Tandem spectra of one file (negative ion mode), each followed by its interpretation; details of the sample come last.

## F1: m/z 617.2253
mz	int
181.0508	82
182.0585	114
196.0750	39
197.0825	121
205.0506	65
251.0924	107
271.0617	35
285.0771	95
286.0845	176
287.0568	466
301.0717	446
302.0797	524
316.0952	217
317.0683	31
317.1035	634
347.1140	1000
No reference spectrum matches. Tentative formulas, best first: C31H37O13- (100% of fragment height). Energy setting: 27.5.

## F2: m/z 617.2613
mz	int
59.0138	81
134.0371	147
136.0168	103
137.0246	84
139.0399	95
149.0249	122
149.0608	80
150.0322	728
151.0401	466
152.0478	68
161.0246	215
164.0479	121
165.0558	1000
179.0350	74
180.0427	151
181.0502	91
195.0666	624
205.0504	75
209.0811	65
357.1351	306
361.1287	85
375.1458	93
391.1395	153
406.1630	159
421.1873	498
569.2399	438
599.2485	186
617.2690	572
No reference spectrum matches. Tentative formulas, best first: C32H41O12- (100% of fragment height). Top candidate: [M-H]- of C32H42O12. If C32H41O12-: fragments: 599.2485 C32H39O11-, 569.2399 C31H37O10-, 421.1873 C22H29O8-, 391.1395 C20H23O8-, 375.1458 C20H23O7-, 361.1287 C19H21O7-, 357.1351 C20H21O6-, 205.0504 C11H9O4-, 195.0666 C10H11O4-, 181.0502 C9H9O4-, 179.0350 C9H7O4-, 165.0558 C9H9O3-, 161.0246 C9H5O3-, 151.0401 C8H7O3-, 149.0608 C9H9O2-, 149.0249 C8H5O3-, 139.0399 C7H7O3-, 137.0246 C7H5O3-, 59.0138 C2H3O2-. Energy setting: 27.5.

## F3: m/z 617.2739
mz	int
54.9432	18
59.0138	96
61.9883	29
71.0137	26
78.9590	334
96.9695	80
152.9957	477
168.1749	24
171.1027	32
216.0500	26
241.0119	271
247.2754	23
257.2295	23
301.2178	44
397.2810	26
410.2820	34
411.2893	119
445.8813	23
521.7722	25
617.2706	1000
A weak lead: LPI 20:5, C29H47O12P, [M-H]-. Confidence 0.66. Energy setting: 27.5.
Peak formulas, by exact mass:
- 617.2706 C29H46O12P- (precursor)
- 397.2810 C19H41O8-
- 301.2178 C20H29O2-
- 241.0119 C6H10O8P-
- 171.1027 C9H15O3-
- 152.9957 C3H6O5P-
- 96.9695 H2O4P-
- 78.9590 O3P-
- 71.0137 C3H3O2-
- 59.0138 C2H3O2-

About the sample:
Species named by the depositors: Coptis chinensis
Mass spectrometer: Q Exactive
Title: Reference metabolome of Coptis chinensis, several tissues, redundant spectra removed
